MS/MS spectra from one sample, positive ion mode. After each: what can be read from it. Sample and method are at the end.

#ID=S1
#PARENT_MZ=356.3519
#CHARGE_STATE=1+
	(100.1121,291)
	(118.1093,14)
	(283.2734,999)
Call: The ion is C22H46NO2+. Observed at 13.7 min.

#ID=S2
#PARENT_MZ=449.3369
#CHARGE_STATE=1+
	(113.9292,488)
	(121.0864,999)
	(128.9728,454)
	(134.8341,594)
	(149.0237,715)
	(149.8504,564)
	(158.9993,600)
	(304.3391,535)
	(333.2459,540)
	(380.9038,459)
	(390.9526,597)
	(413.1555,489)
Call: Ion formula probably C26H45N2O4+. A better scan would help confirm this. Observed at 13.0 min.

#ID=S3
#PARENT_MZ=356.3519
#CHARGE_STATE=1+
	(100.1119,190) C6H14N+
	(118.1227,29) C6H16NO+
	(283.2635,317) C18H35O2+ (C4H11N lost)
	(356.3523,999) C22H46NO2+ precursor
Call: Likely 2-(diethylamino)ethyl hexadecanoate, CCCCCCCCCCCCCCCC(=O)OCCN(CC)CC or a close isomer (C22H45NO2, [M+H]+). Likely class: Fatty Acyls. Observed at 13.7 min.
Possible structures for C22H45NO2 [M+H]+ (probability): 2-(diethylamino)ethyl hexadecanoate, CCCCCCCCCCCCCCCC(=O)OCCN(CC)CC (0.75) | none of these (0.25)

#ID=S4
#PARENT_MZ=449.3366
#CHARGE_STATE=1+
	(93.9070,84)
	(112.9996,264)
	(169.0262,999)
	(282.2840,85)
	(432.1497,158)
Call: Ion formula probably C26H45N2O4+. A better scan would help confirm this. Observed at 12.8 min.

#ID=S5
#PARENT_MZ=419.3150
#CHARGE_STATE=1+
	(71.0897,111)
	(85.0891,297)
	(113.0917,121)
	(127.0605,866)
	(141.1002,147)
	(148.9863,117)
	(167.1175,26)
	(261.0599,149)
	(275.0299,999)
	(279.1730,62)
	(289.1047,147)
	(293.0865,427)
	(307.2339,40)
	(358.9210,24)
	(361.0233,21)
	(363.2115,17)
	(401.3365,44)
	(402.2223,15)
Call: Ion formula probably C26H43O4+. A better scan would help confirm this. Some main peaks are unassigned, so the spectrum may be mixed. Observed at 13.3 min.

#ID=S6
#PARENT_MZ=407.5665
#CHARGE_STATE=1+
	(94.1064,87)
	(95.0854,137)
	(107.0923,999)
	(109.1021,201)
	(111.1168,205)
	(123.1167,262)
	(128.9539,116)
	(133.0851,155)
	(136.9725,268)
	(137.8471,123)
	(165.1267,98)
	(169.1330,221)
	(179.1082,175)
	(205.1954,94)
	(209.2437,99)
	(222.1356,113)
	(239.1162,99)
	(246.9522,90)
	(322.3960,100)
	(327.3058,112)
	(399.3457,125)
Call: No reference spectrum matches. Formula: undetermined. Low-mass fragments fit 123.1167 C9H15+, 111.1168 C8H15+, 95.0854 C7H11+. Observed at 13.5 min.

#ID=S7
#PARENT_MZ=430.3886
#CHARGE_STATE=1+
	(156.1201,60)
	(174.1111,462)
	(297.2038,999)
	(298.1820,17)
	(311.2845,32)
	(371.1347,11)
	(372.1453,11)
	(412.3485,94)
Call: Ion formula probably C25H52NO4+. Some main peaks are unassigned, so the spectrum may be mixed. Observed at 12.5 min.

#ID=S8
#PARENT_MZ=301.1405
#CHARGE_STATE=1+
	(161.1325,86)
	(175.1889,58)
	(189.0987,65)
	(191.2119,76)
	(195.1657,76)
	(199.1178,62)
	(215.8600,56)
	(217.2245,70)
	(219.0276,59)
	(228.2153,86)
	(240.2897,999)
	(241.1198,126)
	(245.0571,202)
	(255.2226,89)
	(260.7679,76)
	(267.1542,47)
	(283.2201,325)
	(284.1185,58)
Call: Ion formula probably C16H22NaO4+. Another ion of the same compound would help confirm this. Observed at 13.2 min.

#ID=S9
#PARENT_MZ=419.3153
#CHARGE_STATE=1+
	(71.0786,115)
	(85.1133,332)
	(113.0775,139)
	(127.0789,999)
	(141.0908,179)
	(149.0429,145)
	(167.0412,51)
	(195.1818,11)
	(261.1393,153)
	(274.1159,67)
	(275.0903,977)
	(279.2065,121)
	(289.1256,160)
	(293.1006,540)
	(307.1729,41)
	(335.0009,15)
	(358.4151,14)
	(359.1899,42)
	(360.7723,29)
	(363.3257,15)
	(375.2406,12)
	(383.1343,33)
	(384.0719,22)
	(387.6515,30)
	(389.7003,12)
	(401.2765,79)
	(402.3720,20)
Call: The ion is C26H43O4+. A better scan would help confirm this. Some main peaks are unassigned, so the spectrum may be mixed. Observed at 13.1 min.

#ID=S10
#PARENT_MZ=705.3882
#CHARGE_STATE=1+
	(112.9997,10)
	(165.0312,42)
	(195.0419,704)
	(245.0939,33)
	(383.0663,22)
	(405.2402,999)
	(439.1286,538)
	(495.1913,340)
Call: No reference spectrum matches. Formula candidates: C42H58O7P+ (100% of fragment height). Observed at 12.6 min.

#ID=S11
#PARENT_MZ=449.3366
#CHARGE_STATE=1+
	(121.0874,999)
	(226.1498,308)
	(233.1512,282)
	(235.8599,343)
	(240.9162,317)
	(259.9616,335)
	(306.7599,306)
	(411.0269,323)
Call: The ion is C26H45N2O4+. A better scan would help confirm this. Observed at 13.2 min.

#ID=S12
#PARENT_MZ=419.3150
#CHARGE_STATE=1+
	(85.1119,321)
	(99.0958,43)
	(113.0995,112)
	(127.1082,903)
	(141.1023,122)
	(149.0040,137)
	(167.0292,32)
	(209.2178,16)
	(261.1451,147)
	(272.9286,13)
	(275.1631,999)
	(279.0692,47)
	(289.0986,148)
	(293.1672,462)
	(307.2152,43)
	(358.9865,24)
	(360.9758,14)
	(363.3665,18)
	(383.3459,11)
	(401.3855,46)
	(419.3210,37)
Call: Ion C26H43O4+, likely [M+H]+ of C26H42O4; structure open. Some main peaks are unassigned, so the spectrum may be mixed. Observed at 13.4 min.

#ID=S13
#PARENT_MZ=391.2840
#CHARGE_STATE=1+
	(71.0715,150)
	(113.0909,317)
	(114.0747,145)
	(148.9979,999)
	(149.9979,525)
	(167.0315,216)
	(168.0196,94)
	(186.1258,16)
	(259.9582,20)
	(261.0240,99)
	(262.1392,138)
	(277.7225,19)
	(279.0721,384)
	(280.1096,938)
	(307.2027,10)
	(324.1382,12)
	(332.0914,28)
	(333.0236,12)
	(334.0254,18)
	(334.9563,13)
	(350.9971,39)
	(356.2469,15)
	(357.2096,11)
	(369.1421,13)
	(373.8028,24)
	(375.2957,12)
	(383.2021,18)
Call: Ion formula probably C24H39O4+. A better scan would help confirm this. Some main peaks are unassigned, so the spectrum may be mixed. Observed at 13.2 min.

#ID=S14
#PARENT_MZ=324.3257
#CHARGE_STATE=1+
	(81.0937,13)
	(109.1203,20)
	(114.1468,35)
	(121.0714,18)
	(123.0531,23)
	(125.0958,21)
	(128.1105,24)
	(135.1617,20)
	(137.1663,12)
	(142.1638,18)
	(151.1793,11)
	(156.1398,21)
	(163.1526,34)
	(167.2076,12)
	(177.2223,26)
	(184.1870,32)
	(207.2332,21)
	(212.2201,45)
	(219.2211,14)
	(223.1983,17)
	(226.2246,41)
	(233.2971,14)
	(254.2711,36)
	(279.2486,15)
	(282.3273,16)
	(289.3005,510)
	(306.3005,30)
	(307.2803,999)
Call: The ion is C21H42NO+. A better scan would help confirm this. Some main peaks are unassigned, so the spectrum may be mixed. Observed at 12.8 min.

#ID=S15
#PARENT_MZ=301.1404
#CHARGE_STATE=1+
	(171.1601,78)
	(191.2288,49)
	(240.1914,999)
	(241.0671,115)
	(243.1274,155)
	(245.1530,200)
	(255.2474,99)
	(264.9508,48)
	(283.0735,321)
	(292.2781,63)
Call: Ion formula probably C16H22NaO4+. Another ion of the same compound would help confirm this. Observed at 12.8 min.

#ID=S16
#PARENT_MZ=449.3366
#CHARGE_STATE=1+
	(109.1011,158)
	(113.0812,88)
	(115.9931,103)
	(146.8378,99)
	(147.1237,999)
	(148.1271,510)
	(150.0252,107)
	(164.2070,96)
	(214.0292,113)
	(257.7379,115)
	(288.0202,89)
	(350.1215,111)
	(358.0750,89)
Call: Ion formula probably C26H45N2O4+. A better scan would help confirm this. Observed at 13.7 min.

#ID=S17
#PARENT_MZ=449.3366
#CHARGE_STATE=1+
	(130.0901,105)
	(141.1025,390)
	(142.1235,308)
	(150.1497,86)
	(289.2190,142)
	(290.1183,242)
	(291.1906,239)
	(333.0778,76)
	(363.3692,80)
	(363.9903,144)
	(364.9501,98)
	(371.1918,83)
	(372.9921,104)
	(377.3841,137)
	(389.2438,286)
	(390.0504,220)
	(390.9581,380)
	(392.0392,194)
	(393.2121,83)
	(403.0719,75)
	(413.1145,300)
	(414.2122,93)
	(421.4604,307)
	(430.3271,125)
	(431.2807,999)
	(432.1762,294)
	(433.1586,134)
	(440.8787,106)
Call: The ion is C26H45N2O4+. A better scan would help confirm this. Some main peaks are unassigned, so the spectrum may be mixed. Observed at 13.2 min.

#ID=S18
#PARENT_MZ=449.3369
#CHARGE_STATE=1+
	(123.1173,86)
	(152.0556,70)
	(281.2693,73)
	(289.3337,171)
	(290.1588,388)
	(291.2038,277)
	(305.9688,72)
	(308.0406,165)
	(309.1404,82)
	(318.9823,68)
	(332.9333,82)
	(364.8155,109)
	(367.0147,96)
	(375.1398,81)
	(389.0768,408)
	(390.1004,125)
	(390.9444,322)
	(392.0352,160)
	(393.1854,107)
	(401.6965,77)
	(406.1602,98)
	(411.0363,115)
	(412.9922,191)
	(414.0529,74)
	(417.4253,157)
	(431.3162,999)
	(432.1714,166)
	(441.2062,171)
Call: Ion formula probably C26H45N2O4+. A better scan would help confirm this. Some main peaks are unassigned, so the spectrum may be mixed. Observed at 13.1 min.

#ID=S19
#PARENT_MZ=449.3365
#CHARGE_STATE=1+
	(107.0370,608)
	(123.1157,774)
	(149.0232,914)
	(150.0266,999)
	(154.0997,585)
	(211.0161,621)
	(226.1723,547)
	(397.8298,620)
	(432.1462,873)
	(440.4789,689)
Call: Ion formula probably C26H45N2O4+. A better scan would help confirm this. Observed at 13.4 min.

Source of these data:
Organism: Homo sapiens
Mass spectrometer: LTQ Velos ETD
Clinical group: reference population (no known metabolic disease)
Material: cerebrospinal fluid
Method: lipidomics LC-MS/MS positive mode
Project: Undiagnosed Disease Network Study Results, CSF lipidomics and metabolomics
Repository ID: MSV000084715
